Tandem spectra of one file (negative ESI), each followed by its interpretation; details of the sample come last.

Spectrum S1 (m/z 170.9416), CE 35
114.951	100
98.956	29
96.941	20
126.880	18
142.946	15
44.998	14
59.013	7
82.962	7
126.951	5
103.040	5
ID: Reads as inorganic or metal-containing ion. Confidence 0.80. tR 2.0 min.

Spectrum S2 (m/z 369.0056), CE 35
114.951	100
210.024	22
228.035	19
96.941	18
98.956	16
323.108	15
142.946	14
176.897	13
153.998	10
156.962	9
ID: Reads as inorganic or metal-containing ion. A better scan would help confirm this. Confidence 0.78. tR 2.1 min.

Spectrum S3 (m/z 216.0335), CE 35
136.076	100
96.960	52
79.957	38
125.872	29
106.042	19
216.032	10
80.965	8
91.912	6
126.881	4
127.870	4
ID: Tentatively Tyramine O-sulfate, NCCc1ccc(OS(=O)(=O)O)cc1 (C8H11NO4S, [M-H]-). Likely class: Organic sulfuric acids and derivatives. Confidence 0.68. tR 2.1 min.
Chance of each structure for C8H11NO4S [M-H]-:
  Tyramine O-sulfate, NCCc1ccc(OS(=O)(=O)O)cc1: 68%
  m-tyramine sulfate, NCCc1cccc(OS(=O)(=O)O)c1: 4%
  none of these: 28%
Fragment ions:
  m/z 216.032 precursor
  m/z 136.076 C8H10NO- loss of SO3
  m/z 106.042 C7H6O-•
  m/z 96.960 HO4S-
  m/z 80.965 HO3S-

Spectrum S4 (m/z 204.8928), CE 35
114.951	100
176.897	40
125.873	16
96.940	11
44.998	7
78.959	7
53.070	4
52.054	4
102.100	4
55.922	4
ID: Reads as inorganic or metal-containing ion. Confidence 0.80. tR 2.4 min.

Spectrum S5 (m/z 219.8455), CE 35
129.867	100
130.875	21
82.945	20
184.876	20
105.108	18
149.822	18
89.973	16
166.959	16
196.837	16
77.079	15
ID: Reads as inorganic or metal-containing ion. Confidence 0.65. tR 2.7 min.

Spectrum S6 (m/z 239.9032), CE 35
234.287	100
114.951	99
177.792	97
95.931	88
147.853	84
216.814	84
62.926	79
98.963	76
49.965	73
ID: Reads as inorganic or metal-containing ion. Confidence 0.65. tR 2.8 min.

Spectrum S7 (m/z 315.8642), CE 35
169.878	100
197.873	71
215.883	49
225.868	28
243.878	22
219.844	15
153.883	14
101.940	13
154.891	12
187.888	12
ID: Reads as inorganic or metal-containing ion. Confidence 0.80. tR 2.8 min.

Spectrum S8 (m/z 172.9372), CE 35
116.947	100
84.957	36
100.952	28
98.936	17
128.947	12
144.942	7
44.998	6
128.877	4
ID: Reads as inorganic or metal-containing ion. Confidence 0.80. tR 3.3 min.

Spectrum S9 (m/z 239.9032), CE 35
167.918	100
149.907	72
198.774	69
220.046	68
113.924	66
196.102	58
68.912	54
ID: Reads as inorganic or metal-containing ion. Confidence 0.65. tR 4.3 min.

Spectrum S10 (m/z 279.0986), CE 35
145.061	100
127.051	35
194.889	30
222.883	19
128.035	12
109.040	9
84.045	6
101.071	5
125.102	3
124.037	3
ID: [M-H]- of C13H16N2O5; a weak lead is 3-hydroxyphenylacetoylglutamine, NC(=O)CCC(NC(=O)Cc1cccc(O)c1)C(=O)O or something close to it. Likely class: Carboxylic acids and derivatives. Confidence 0.50. tR 5.5 min.
Chance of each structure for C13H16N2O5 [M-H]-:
  3-hydroxyphenylacetoylglutamine, NC(=O)CCC(NC(=O)Cc1cccc(O)c1)C(=O)O: 12%
  NC(=O)CCC(NC(=O)Cc1ccc(O)cc1)C(=O)O (in silico): 4%
  none of these: 84%
Fragment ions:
  m/z 145.061 C5H9N2O3-
  m/z 128.035 C5H6NO3-
  m/z 127.051 C5H7N2O2-
  m/z 109.040 C5H5N2O-
  m/z 101.071 C4H9N2O-
  m/z 84.045 C4H6NO-

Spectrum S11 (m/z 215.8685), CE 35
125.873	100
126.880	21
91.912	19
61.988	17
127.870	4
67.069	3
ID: Reads as inorganic or metal-containing ion. Confidence 0.80. tR 5.7 min.

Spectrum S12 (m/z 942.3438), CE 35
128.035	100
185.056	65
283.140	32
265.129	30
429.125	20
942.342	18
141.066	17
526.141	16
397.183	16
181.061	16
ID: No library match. Formula: undetermined. tR 5.8 min.

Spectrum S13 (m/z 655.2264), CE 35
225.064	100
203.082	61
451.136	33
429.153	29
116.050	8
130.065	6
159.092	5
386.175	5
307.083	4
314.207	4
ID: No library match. Formula candidates: C31H35N4O12- (84% of fragment height). tR 5.8 min.

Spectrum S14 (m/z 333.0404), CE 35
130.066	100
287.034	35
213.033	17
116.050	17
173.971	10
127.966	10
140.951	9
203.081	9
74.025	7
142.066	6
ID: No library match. Formula candidates: C11H15N2O6P2- (69% of fragment height). Neutral losses: CH2O2 to 287.034. tR 5.8 min.

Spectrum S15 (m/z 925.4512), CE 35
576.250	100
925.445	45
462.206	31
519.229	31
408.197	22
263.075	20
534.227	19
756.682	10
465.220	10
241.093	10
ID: [M+Na-2H]- of C40H64N12O12; a weak lead is CC(C)CC(NC(=O)C(N)Cc1ccccc1)C(=O)NC(C)C(=O)NC(CCC(=O)O)C(=O)NCC(=O)NCC(=O)NCC(=O)NC(C(=O)NC(CCCN=C(N)N)C(=O)O)C(C)C or something close to it. Another ion of the same compound would help confirm this. Confidence 0.50. tR 6.1 min.
Fragment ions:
  m/z 925.445 precursor
  m/z 241.093 C9H13N4O4-

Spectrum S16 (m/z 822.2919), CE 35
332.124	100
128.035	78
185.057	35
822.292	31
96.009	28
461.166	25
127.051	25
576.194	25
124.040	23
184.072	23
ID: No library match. Formula: undetermined. tR 6.1 min.

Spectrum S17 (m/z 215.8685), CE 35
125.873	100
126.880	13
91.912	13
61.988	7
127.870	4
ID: Reads as inorganic or metal-containing ion. Confidence 0.80. tR 6.1 min.

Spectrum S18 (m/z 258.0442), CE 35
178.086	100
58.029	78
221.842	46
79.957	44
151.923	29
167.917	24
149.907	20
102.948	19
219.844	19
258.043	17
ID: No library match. Formula: undetermined. Neutral losses: SO3 to 178.086. tR 6.2 min.

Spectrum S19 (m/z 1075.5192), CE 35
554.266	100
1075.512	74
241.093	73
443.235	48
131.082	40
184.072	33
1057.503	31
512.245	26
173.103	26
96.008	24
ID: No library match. Formula: undetermined. Neutral losses: H2O to 1057.503. tR 6.3 min.

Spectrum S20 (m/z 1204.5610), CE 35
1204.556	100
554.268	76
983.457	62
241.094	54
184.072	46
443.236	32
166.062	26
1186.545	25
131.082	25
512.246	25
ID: Tentative composition C51H78N15O19-. Confidence 0.78. tR 6.3 min.
Fragment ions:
  m/z 1204.556 precursor
  m/z 1186.545 C51H76N15O18- loss of H2O
  m/z 512.246 C25H38NO10-
  m/z 184.072 C7H10N3O3-
  m/z 166.062 C7H8N3O2-
  m/z 131.082 C5H11N2O2-

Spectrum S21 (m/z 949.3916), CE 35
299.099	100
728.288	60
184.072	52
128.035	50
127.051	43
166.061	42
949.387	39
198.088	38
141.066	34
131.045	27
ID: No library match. Formula: undetermined. tR 6.5 min.

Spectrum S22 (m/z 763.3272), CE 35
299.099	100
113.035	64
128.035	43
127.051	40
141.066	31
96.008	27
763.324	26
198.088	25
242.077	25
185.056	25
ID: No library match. Formula: undetermined. tR 6.5 min.

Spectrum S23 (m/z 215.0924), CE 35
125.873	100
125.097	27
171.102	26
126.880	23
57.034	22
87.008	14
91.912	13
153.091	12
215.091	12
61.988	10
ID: Tentative composition C10H15O5-. Much of the strong signal is not assigned to this ion. tR 6.6 min.

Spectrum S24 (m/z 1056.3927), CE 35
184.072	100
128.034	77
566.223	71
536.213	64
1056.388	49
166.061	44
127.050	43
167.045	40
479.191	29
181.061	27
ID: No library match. Formula: undetermined. tR 6.7 min.

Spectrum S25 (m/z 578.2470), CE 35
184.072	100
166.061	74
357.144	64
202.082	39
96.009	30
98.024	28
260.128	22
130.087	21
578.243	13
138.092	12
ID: Tentative composition C26H36N5O10-. Confidence 0.51. tR 6.7 min.
Fragment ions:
  m/z 578.243 precursor
  m/z 357.144 C19H21N2O5-
  m/z 260.128 C15H18NO3-
  m/z 202.082 C7H12N3O4-
  m/z 184.072 C7H10N3O3-
  m/z 166.061 C7H8N3O2-
  m/z 138.092 C8H12NO-
  m/z 130.087 C6H12NO2-
  m/z 98.024 C4H4NO2-
  m/z 96.009 C4H2NO2-

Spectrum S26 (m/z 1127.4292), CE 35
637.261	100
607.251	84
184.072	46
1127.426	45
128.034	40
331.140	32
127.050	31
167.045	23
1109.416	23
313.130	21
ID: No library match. Formula: undetermined. tR 6.7 min.

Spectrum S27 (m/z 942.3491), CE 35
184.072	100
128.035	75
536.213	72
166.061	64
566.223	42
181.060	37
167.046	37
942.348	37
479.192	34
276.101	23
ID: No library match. Formula: undetermined. tR 6.7 min.

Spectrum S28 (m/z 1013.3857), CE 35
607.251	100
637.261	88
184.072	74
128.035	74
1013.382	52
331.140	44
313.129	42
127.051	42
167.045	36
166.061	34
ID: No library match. Formula: undetermined. tR 6.8 min.

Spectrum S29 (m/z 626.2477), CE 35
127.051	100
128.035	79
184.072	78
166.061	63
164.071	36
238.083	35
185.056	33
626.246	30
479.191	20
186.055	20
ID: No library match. Formula: undetermined. tR 6.9 min.

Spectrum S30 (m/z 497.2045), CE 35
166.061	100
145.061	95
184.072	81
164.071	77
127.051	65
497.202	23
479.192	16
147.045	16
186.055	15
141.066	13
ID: Tentative composition C25H29N4O7-. Confidence 0.51. tR 6.9 min.
Fragment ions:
  m/z 497.202 precursor
  m/z 479.192 C25H27N4O6- loss of H2O
  m/z 186.055 C11H8NO2-
  m/z 184.072 C7H10N3O3-
  m/z 166.061 C7H8N3O2-
  m/z 164.071 C9H10NO2-
  m/z 147.045 C9H7O2-
  m/z 145.061 C5H9N2O3-
  m/z 141.066 C6H9N2O2-
  m/z 127.051 C5H7N2O2-

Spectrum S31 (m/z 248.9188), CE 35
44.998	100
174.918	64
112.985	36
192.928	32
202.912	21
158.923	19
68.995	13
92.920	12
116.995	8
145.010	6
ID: Reads as inorganic or metal-containing ion. Confidence 0.80. tR 7.0 min.

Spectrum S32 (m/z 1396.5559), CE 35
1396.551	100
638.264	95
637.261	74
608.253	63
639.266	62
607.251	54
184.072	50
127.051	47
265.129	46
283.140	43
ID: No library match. Formula: undetermined. tR 7.1 min.

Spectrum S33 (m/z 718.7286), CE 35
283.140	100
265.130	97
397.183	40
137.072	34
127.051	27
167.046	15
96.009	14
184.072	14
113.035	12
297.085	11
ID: Reads as multiply charged ion. Another ion of the same compound would help confirm this. Confidence 0.90. The spectrum may be mixed. tR 7.1 min.

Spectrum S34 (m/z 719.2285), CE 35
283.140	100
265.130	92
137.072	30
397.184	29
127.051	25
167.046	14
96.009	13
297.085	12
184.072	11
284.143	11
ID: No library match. Formula: undetermined. The spectrum may be mixed. tR 7.1 min.

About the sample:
Source: Homo sapiens
Acquired on: Thermo Orbitrap Fusion Lumos Tribrid
Preparation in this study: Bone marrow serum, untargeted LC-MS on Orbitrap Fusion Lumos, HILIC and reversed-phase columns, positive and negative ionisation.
Sample metadata: treatment: CD19 CAR T cell therapy; time: day 28 after CAR T infusion; method: reversed-phase negative; clinical group: leukemia, long-term responder to CD19 CAR T therapy; material: bone marrow serum
Dataset: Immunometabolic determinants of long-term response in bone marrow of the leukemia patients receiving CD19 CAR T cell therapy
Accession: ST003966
